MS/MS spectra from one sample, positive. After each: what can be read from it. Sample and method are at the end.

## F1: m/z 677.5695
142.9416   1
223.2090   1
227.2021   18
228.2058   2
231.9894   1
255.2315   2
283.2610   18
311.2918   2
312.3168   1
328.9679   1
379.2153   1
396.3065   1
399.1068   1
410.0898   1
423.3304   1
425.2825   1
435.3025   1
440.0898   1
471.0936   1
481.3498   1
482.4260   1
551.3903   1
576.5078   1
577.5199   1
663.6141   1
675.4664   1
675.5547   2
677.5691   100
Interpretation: Best ion formula, uncertain: C42H77O6+. RT = 10.0 min

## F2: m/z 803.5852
184.0748   5
255.2240   6
283.2615   100 <C18H35O2+>
284.2660   18
311.2957   66 <C20H39O2+>
312.3035   11
523.3613   5
657.3827   6
801.5598   9
803.5828   30 <C42H84NaO12+ (precursor)>
Interpretation: C42H84NaO12+; most likely C42H84O12 as [M+Na]+. No structure assigned. Another ion of the same compound would help confirm this. RT = 9.1 min

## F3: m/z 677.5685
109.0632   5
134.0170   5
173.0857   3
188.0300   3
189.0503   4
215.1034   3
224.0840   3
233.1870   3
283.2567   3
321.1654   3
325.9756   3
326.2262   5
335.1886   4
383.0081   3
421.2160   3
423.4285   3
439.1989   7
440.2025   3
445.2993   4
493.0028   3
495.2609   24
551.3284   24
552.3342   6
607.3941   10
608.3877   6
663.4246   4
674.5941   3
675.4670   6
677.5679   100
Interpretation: The ion is C40H78NaO6+. Another ion of the same compound would help confirm this. RT = 10.2 min

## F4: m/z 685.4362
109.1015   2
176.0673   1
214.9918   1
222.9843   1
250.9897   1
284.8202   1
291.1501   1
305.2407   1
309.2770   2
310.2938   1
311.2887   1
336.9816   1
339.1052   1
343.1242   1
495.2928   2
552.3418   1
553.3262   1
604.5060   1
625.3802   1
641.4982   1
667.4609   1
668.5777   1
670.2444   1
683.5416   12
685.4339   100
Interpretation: The ion is C42H63NaO4P+. Another ion of the same compound would help confirm this. RT = 10.2 min

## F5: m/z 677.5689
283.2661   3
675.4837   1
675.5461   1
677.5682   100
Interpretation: Best ion formula, uncertain: C42H77O6+. This scan alone may not settle the call. RT = 10.1 min

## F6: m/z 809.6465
283.2637   2 <C18H35O2+>
284.2640   1
309.2790   1 <C20H37O2+>
311.2939   1 <C20H39O2+>
312.2969   2
809.6461   100 <C46H90NaO9+ (precursor)>
Interpretation: Best ion formula, uncertain: C46H90NaO9+. Another ion of the same compound would help confirm this. RT = 9.0 min

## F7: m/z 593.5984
107.0833   4
309.3265   12 <C20H41N2+>
310.3118   100 <C20H40NO+>
311.3116   16
327.3375   17 <C20H43N2O+>
328.3446   11
Interpretation: Likely CCCCCCCCCCCCCCCCCC(=O)NCCNC(=O)CCCCCCCCCCCCCCCCC or a close isomer (C38H76N2O2, [M+H]+). Class: Fatty Acyls. RT = 9.5 min.
Possible structures for C38H76N2O2 [M+H]+ (probability): 0.74 CCCCCCCCCCCCCCCCCC(=O)NCCNC(=O)CCCCCCCCCCCCCCCCC; 0.26 none of these

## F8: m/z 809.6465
283.2610   3 <C18H35O2+>
284.2672   1
309.2805   1 <C20H37O2+>
311.2964   1
312.2996   2
807.5461   1
809.6473   100 <C46H90NaO9+ (precursor)>
Interpretation: Tentatively CCCCCCCCCCCCCCCCCC(=O)OCCOCCOCCOCCOCCOCCOC(=O)CCCCCCCCCCCCCCC or a related isomer (C46H90O9, [M+Na]+). Another ion of the same compound would help confirm this. RT = 9.0 min

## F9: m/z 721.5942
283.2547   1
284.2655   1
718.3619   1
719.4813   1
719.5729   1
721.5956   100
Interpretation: Best ion formula, uncertain: C44H81O7+. This scan alone may not settle the call. RT = 9.8 min

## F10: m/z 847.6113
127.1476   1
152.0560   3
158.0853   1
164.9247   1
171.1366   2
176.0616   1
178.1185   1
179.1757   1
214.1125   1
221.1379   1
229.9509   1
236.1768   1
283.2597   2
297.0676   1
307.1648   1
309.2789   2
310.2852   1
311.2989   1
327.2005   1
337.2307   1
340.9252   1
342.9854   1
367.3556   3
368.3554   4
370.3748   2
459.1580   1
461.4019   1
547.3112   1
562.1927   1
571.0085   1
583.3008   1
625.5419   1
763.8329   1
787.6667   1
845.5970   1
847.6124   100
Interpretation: Best ion formula, uncertain: C44H88NaO13+. Another ion of the same compound would help confirm this. RT = 9.1 min

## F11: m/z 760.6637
283.2632   100 <C18H35O2+>
284.2664   20
311.2941   90 <C20H39O2+>
312.2942   16
760.6597   4 <C44H90NO8+ (precursor)>
Interpretation: Likely CCCCCCCCCCCCCCCCCC(=O)OCCOCCOCCOCCOCCOC(=O)CCCCCCCCCCCCCCC or a close isomer (C44H86O8, [M+NH4]+). Class: Glycerolipids. RT = 9.4 min.
Possible structures for C44H86O8 [M+NH4]+ (probability): 0.77 CCCCCCCCCCCCCCCCCC(=O)OCCOCCOCCOCCOCCOC(=O)CCCCCCCCCCCCCCC; 0.23 none of these

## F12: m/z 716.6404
283.2633   93 <C18H35O2+>
284.2650   28
311.2937   100 <C20H39O2+>
312.2986   22
313.2972   5
Interpretation: Likely CCCCCCCCCCCCCCCCCC(=O)OCCOCCOCCOCCOC(=O)CCCCCCCCCCCCCCC or a close isomer (C42H82O7, [M+NH4]+). Class: Glycerolipids. RT = 9.8 min.
Possible structures for C42H82O7 [M+NH4]+ (probability): 0.77 CCCCCCCCCCCCCCCCCC(=O)OCCOCCOCCOCCOC(=O)CCCCCCCCCCCCCCC; 0.23 none of these

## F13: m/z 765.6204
283.2635   1 <C18H35O2+>
284.2672   1
381.3713   2 <C25H49O2+>
765.6199   100 <C44H86NaO8+ (precursor)>
Interpretation: Likely CCCCCCCCCCCCCCCCCC(=O)OCCOCCOCCOCCOCCOC(=O)CCCCCCCCCCCCCCC or a close isomer (C44H86O8, [M+Na]+). Class: Glycerolipids. Another ion of the same compound would help confirm this. RT = 9.4 min

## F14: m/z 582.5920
281.2947   25 <C18H37N2+>
282.2798   100 <C18H36NO+>
283.2828   18
299.3045   30 <C18H39N2O+>
300.3086   8
537.5402   6
Interpretation: Likely N-[2-(hexadecanoylamino)ethyl]octadecanamide, CCCCCCCCCCCCCCCCCC(=O)NCCNC(=O)CCCCCCCCCCCCCCC or a close isomer (C36H72N2O2, [M+NH4]+). RT = 10.4 min.
Possible structures for C36H72N2O2 [M+NH4]+ (probability): 0.71 N-[2-(hexadecanoylamino)ethyl]octadecanamide, CCCCCCCCCCCCCCCCCC(=O)NCCNC(=O)CCCCCCCCCCCCCCC; 0.29 none of these

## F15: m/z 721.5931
283.2639   2 <C18H35O2+>
284.2652   1
311.2916   1 <C20H39O2+>
313.2851   1
395.3878   1 <C26H51O2+>
396.3940   1
547.4828   1
719.5686   1
721.5950   100 <C44H81O7+ (precursor)>
Interpretation: Best ion formula, uncertain: C44H81O7+. This scan alone may not settle the call. RT = 9.7 min.
Possible structures for C44H80O7 [M+H]+ (probability): 0.11 CCCCCCCCCCCCCCCCCCCCC1OC(=O)CC2(O)CC(=O)OC1(CCCCCCCCCCCCCCCC)OC2=O; 0.04 CCCCCCCCCCCCCCCCC12OC(=O)CC(O)(CC(=O)OC1CCCCCCCCCCCCCCCCCC(C)C)C(=O)O2; 0.85 none of these

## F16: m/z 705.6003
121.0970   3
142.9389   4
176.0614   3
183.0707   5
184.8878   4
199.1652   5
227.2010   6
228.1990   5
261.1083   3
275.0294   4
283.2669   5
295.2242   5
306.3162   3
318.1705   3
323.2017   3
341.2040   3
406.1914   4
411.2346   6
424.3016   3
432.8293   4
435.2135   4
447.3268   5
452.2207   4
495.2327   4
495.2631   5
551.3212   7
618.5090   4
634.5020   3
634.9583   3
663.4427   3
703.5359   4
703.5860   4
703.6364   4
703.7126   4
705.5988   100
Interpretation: Best ion formula, uncertain: C42H82NaO6+. Another ion of the same compound would help confirm this. RT = 10.0 min

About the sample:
Source: Actinomycetes
Data set: T ISH SEVEN STRAIN MODELLING
Accession: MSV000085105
